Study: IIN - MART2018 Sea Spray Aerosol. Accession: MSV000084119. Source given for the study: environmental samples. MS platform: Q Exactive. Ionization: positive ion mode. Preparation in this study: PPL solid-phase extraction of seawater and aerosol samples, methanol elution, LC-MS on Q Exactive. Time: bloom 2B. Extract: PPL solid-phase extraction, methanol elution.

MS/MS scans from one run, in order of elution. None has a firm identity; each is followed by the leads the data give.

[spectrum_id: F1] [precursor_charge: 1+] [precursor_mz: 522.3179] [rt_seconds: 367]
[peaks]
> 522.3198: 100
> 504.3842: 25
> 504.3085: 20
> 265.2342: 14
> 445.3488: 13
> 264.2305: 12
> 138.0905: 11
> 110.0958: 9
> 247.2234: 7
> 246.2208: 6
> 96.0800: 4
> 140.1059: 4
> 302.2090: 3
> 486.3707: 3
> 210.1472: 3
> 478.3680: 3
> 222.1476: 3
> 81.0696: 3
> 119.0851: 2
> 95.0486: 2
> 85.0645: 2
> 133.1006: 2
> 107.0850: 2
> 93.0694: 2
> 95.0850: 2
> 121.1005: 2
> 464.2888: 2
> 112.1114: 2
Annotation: Precursor loses H2O to 504.3085. Small ions: 140.1059 C8H14NO+, 138.0905 C8H12NO+, 133.1006 C10H13+, 121.1005 C9H13+, 119.0851 C9H11+, 112.1114 C7H14N+, 110.0958 C7H12N+, 107.0850 C8H11+, 96.0800 C6H10N+, 95.0850 C7H11+, 95.0486 C6H7O+, 93.0694 C7H9+, 85.0645 C5H9O+, 81.0696 C6H9+.

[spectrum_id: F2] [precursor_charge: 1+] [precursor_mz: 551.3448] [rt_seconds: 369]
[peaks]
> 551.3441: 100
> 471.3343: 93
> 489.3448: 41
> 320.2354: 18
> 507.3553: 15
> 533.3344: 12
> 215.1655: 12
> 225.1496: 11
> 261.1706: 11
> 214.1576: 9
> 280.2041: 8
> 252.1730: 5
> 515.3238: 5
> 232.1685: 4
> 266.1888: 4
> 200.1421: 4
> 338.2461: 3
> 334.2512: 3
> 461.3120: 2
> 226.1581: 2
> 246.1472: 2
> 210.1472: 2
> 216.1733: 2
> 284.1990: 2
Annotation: Formula candidates: C33H47N2O5+, score 0.61. Assuming C33H47N2O5+: fragments: 533.3344 C33H45N2O4+, 515.3238 C33H43N2O3+, 507.3553 C32H47N2O3+, 489.3448 C32H45N2O2+, 471.3343 C32H43N2O+, 320.2354 C23H30N+, 280.2041 C20H26N+, 252.1730 C18H22N+, 232.1685 C15H22NO+, 214.1576 C15H20N+. Precursor loses H2O to 533.3344, CO2 to 507.3553.

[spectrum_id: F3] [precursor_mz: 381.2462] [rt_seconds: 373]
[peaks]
> 131.0695: 100 [C6H11O3+]
> 280.1608: 38
> 252.1661: 21
> 103.0747: 19 [C5H11O2+]
> 279.1574: 11 [C16H23O4+]
> 251.1621: 8 [C15H23O3+]
> 117.0903: 8 [C6H13O2+]
> 85.0643: 4
> 262.1508: 4
> 101.0590: 3
> 95.0850: 3
> 109.1005: 3
> 95.0486: 3
> 99.0435: 3
> 107.0848: 3
> 81.0695: 3
> 135.0797: 3
> 261.1466: 3
> 87.0437: 2
> 137.0954: 2
> 105.0691: 2
> 175.1324: 2
> 93.0697: 2
> 362.6953: 2
> 121.1003: 2
> 371.6986: 2
> 123.0797: 2
> 145.1001: 2
Annotation: Tentative composition C18H37O8+.

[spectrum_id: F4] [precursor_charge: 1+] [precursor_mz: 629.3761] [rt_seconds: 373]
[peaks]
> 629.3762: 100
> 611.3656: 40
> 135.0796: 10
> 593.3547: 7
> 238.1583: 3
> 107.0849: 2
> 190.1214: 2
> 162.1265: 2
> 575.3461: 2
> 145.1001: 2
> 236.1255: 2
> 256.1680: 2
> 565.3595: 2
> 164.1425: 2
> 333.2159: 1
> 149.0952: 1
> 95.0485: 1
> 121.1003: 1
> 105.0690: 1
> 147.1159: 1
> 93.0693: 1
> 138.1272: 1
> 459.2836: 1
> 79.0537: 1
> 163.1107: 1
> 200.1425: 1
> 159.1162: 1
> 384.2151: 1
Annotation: Formula candidates: C32H55N4NaO5P+, score 0.46. Precursor loses H2O to 611.3656, 2 H2O to 593.3547. Small ions: 162.1265 C11H16N+, 145.1001 C11H13+, 135.0796 C9H11O+, 107.0849 C8H11+.

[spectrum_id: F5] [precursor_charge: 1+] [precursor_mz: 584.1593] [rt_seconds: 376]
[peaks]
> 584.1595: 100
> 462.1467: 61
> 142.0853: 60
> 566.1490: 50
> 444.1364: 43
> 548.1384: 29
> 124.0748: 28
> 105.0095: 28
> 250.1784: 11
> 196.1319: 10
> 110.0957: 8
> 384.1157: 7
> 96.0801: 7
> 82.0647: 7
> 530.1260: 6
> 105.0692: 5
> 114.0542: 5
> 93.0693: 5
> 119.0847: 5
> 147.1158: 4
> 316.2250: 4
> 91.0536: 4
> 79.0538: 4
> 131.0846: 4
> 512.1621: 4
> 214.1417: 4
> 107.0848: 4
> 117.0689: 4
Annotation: Precursor loses H2O to 566.1490, 2 H2O to 548.1384. Small ions: 147.1158 C11H15+, 142.0853 C7H12NO2+, 131.0846 C10H11+, 124.0748 C7H10NO+, 119.0847 C9H11+, 117.0689 C9H9+, 114.0542 C5H8NO2+, 110.0957 C7H12N+, 107.0848 C8H11+, 105.0692 C8H9+, 96.0801 C6H10N+, 93.0693 C7H9+, 91.0536 C7H7+, 82.0647 C5H8N+, 79.0538 C6H7+.

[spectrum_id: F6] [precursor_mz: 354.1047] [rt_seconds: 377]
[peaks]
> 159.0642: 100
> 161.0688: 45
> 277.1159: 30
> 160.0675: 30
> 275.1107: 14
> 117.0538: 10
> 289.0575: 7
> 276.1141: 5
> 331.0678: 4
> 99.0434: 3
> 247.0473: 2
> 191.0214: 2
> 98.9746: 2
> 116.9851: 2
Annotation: Small ions: 159.0642 C7H11O4+, 117.0538 C5H9O3+.

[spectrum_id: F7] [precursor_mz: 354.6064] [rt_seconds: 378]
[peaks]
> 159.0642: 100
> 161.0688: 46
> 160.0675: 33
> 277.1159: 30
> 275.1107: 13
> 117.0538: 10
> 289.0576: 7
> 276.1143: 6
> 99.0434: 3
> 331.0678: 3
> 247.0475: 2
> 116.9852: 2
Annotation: Small ions: 117.0538 C5H9O3+.

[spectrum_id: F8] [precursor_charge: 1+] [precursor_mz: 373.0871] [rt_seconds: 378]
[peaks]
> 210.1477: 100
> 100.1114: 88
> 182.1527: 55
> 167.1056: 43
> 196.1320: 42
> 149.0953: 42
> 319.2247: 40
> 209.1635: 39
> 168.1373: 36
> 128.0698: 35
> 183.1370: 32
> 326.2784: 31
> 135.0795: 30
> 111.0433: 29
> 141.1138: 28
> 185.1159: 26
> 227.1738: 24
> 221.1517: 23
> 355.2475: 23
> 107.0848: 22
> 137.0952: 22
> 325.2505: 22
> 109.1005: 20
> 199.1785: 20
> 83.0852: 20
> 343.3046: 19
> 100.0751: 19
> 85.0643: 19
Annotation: Small ions: 168.1373 C10H18NO+, 167.1056 C10H15O2+, 149.0953 C10H13O+, 137.0952 C9H13O+, 135.0795 C9H11O+, 128.0698 C6H10NO2+, 111.0433 C6H7O2+, 109.1005 C8H13+, 107.0848 C8H11+, 100.1114 C6H14N+, 100.0751 C5H10NO+, 85.0643 C5H9O+, 83.0852 C6H11+.

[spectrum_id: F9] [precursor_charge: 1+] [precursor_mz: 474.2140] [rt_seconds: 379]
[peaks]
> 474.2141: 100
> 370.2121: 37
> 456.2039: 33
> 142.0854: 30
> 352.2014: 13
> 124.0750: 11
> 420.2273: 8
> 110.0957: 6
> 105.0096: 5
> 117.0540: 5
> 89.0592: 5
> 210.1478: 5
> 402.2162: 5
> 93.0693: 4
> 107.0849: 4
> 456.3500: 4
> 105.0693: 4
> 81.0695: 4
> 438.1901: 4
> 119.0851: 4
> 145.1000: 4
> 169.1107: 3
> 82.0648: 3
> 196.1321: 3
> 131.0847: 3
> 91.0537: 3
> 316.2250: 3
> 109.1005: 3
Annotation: Formula candidates: C24H38Cl2NO4+, score 0.16. Precursor loses H2O to 456.2039. Small ions: 145.1000 C11H13+, 142.0854 C7H12NO2+, 131.0847 C10H11+, 124.0750 C7H10NO+, 119.0851 C9H11+, 117.0540 C5H9O3+, 110.0957 C7H12N+, 109.1005 C8H13+, 107.0849 C8H11+, 105.0693 C8H9+, 93.0693 C7H9+, 91.0537 C7H7+, 89.0592 C4H9O2+, 82.0648 C5H8N+, 81.0695 C6H9+.

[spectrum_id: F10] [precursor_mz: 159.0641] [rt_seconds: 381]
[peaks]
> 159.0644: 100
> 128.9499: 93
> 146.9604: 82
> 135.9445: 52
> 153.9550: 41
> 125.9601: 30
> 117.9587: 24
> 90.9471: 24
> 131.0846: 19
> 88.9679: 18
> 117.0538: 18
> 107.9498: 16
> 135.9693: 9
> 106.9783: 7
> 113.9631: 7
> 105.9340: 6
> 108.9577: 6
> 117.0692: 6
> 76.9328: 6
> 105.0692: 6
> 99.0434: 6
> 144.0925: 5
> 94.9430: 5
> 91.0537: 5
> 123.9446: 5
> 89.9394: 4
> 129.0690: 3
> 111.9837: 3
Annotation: Likely inorganic or metal-containing ion.

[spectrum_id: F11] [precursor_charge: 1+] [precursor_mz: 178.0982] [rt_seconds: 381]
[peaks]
> 178.0982: 100 [C8H17ClNO+ precursor]
> 97.1006: 57 [C7H13+ (loss of CH4ClNO)]
> 83.0851: 43 [C6H11+ (loss of C2H6ClNO)]
> 125.0953: 31
> 86.0596: 9 [C4H8NO+ (loss of C4H9Cl)]
> 100.1114: 9 [C6H14N+ (loss of C2H3ClO)]
> 142.1217: 8 [C8H16NO+ (loss of HCl)]
> 107.0848: 8
> 100.0750: 6 [C5H10NO+ (loss of C3H7Cl)]
> 81.0695: 4 [C6H9+ (loss of C2H8ClNO)]
> 79.0539: 3 [C6H7+ (loss of C2H10ClNO)]
> 119.0484: 2
> 83.0487: 2
> 124.1110: 2
> 88.0752: 2
> 84.0803: 1
Annotation: Tentatively 8-chlorooctanamide, NC(=O)CCCCCCCCl (C8H16ClNO, [M+H]+). Likely class: Fatty Acyls.
Possible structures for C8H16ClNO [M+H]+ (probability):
0.64 8-chlorooctanamide, NC(=O)CCCCCCCCl
0.36 other

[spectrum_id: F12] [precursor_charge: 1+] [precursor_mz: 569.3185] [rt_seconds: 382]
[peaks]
> 525.3289: 100 [C31H45N2O5+ (loss of CO2)]
> 507.3147: 77
> 448.2818: 42 [C29H38NO3+]
> 148.1111: 28 [C10H14N+]
> 166.1217: 23 [C10H16NO+]
> 186.1264: 20 [C13H16N+]
> 551.3600: 18
> 466.2919: 18 [C29H40NO4+]
> 150.0900: 17 [C9H12NO+]
> 133.0642: 13 [C9H9O+]
> 110.0958: 12 [C7H12N+]
> 134.0956: 12 [C9H12N+]
> 119.0847: 12 [C9H11+]
> 234.1480: 12 [C14H20NO2+]
> 81.0694: 12 [C6H9+]
> 122.0962: 11 [C8H12N+]
> 107.0849: 11 [C8H11+]
> 189.1266: 11 [C13H17O+]
> 133.1003: 11 [C10H13+]
> 93.0695: 11 [C7H9+]
> 489.3501: 11
> 298.2138: 10 [C20H28NO+]
> 96.0803: 10 [C6H10N+]
> 136.1111: 10 [C9H14N+]
> 95.0484: 10 [C6H7O+]
> 250.1783: 10 [C15H24NO2+]
> 236.1624: 10 [C14H22NO2+]
> 108.0800: 10 [C7H10N+]
Annotation: Tentative composition C32H45N2O7+.

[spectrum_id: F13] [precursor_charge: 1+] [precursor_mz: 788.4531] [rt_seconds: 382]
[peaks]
> 770.4426: 100 [C43H64NO11+ (loss of H2O)]
> 788.4537: 48 [C43H66NO12+ precursor]
> 752.4333: 26 [C43H62NO10+ (loss of 2 H2O)]
> 734.4226: 5 [C43H60NO9+ (loss of 3 H2O)]
> 107.0847: 3
> 121.0640: 3
> 109.0642: 3
> 145.1004: 3
> 123.0797: 3
> 156.1010: 2
> 81.0696: 2
> 690.4342: 2
> 121.1003: 2
> 84.0805: 2
> 97.0644: 2
> 105.0697: 2
> 200.1416: 2
Annotation: Ion C43H66NO12+, likely [M+H]+ of C43H65NO12; structure open.
Possible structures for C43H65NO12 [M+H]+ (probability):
0.12 C=C(CC12CC(C)CC(O1)C1OC3(CC1O2)NCC(C)CC3C)C1OC(O)(C(O)C2CC3OC4(CCC5(CC=CC(C(=O)O)O5)O4)C(C)CC3O2)C(C)CC1C (in silico)
0.08 C=CCC1C=C(C)CC(C)CC(O)C2OC(O)(C(=O)C(=O)N3CCCCC3C(=O)OC(C(C)=CC3CCC(O)C(OC)C3)C(C)C(O)CC1=O)C(C)CC2C=O
0.03 C=CCC1C=C(C)CC(C)CC(OC)C2OC(O)(C(=O)C(=O)N3CCCCC3C(=O)OC(C(C)=CC3CCC(O)C(=O)C3)C(C)C(O)CC1=O)C(C)CC2OC
0.77 other

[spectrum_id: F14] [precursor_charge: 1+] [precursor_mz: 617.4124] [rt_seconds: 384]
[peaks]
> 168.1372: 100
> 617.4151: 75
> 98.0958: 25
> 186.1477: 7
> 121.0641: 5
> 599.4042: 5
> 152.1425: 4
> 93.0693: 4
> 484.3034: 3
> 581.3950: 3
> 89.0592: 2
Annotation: Formula candidates: C35H57N2O7+, score 0.85. Assuming C35H57N2O7+: fragments: 186.1477 C10H20NO2+, 168.1372 C10H18NO+, 152.1425 C10H18N+, 121.0641 C8H9O+, 98.0958 C6H12N+, 93.0693 C7H9+.

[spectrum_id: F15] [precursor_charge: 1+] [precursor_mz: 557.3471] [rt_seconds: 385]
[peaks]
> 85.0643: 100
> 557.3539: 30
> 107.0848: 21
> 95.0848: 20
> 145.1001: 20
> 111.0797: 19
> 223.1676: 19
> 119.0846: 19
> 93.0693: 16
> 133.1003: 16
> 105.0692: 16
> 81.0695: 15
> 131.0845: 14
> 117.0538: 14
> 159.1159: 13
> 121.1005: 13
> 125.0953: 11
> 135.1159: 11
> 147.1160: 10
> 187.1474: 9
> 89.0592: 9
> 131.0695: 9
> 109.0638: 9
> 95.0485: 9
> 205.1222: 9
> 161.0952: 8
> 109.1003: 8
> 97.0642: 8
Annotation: Formula candidates: C30H53O7S+, score 0.26. Small ions: 159.1159 C12H15+, 147.1160 C11H15+, 145.1001 C11H13+, 135.1159 C10H15+, 133.1003 C10H13+, 131.0845 C10H11+, 131.0695 C6H11O3+, 125.0953 C8H13O+, 121.1005 C9H13+, 119.0846 C9H11+, 117.0538 C5H9O3+, 111.0797 C7H11O+, 109.1003 C8H13+, 109.0638 C7H9O+, 107.0848 C8H11+, 105.0692 C8H9+, 97.0642 C6H9O+, 95.0848 C7H11+, 95.0485 C6H7O+, 93.0693 C7H9+, 89.0592 C4H9O2+, 85.0643 C5H9O+, 81.0695 C6H9+.

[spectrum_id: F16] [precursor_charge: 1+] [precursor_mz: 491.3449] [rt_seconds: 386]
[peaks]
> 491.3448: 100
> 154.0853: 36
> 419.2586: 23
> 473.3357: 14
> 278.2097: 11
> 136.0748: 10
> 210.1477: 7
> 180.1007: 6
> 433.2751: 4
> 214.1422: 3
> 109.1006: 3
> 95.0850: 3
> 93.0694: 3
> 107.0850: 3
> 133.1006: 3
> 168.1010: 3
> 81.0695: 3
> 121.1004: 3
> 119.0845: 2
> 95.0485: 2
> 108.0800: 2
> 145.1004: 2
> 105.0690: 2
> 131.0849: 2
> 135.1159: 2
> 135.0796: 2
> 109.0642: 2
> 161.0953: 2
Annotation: Precursor loses H2O to 473.3357. Small ions: 168.1010 C9H14NO2+, 154.0853 C8H12NO2+, 145.1004 C11H13+, 136.0748 C8H10NO+, 133.1006 C10H13+, 121.1004 C9H13+, 119.0845 C9H11+, 109.1006 C8H13+, 108.0800 C7H10N+, 107.0850 C8H11+, 105.0690 C8H9+, 95.0850 C7H11+, 95.0485 C6H7O+, 93.0694 C7H9+, 81.0695 C6H9+.

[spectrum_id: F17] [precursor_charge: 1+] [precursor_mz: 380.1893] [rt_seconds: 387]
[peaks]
> 115.0746: 100 [C6H11O2+]
> 97.0640: 28 [C6H9O+]
> 85.0645: 28 [C5H9O+]
> 320.1328: 23 [C13H22NO8+ (loss of C3H8O)]
> 135.0791: 22 [C9H11O+]
> 81.0695: 21 [C6H9+]
> 362.2312: 21
> 156.1014: 18 [C8H14NO2+]
> 95.0484: 18 [C6H7O+]
> 107.0849: 16 [C8H11+]
> 100.1116: 15
> 117.0538: 15 [C5H9O3+]
> 109.0640: 14 [C7H9O+]
> 84.0803: 12
> 145.1005: 12 [C11H13+]
> 261.1474: 11
> 279.1567: 11
> 159.0646: 11 [C7H11O4+]
> 109.1004: 11 [C8H13+]
> 95.0849: 11 [C7H11+]
> 103.0383: 11 [C4H7O3+]
> 362.1928: 11
> 121.1005: 10 [C9H13+]
> 83.0488: 10 [C5H7O+]
> 171.1012: 9 [C9H15O3+]
> 119.0846: 9 [C9H11+]
> 210.1479: 9 [C12H20NO2+]
> 209.1632: 9
Annotation: Tentative composition C16H30NO9+. This scan alone may not settle the call.

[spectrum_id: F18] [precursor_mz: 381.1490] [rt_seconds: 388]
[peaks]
> 177.0317: 100
> 205.9927: 36 [C6H8NO3S2+]
> 269.0245: 34 [C7H13N2O5S2+]
> 165.9981: 30 [C4H8NO2S2+]
> 131.0695: 26 [C6H11O3+]
> 130.0491: 25 [C5H8NO3+]
> 381.1460: 23 [C15H29N2O5S2+ precursor]
> 251.9978: 23 [C7H10NO5S2+]
> 233.9874: 21
> 131.0443: 20 [C4H7N2O3+]
> 278.1226: 19 [C12H24NO2S2+]
> 160.0055: 15 [C5H6NO3S+]
> 107.0848: 14 [C8H11+]
> 95.0486: 12 [C6H7O+]
> 85.0644: 12 [C5H9O+]
> 109.1005: 11 [C8H13+]
> 81.0696: 11 [C6H9+]
> 93.0693: 10 [C7H9+]
> 117.0906: 10 [C6H13O2+]
> 119.0847: 10 [C9H11+]
> 121.1004: 10 [C9H13+]
> 109.0643: 10 [C7H9O+]
> 151.0744: 10 [C9H11O2+]
> 133.1003: 10 [C10H13+]
> 135.0800: 9 [C9H11O+]
> 363.2172: 8
> 159.1156: 8 [C12H15+]
> 95.0850: 8 [C7H11+]
Annotation: Tentative composition C15H29N2O5S2+.

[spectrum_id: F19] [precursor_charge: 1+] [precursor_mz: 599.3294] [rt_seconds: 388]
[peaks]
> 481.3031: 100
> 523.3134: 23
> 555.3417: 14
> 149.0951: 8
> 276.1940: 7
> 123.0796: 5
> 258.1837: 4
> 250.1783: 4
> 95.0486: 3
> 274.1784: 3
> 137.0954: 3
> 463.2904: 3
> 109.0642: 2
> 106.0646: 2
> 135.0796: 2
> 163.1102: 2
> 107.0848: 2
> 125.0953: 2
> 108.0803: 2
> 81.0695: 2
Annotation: Formula candidates: C33H47N2O8+, score 0.15. Small ions: 149.0951 C10H13O+.
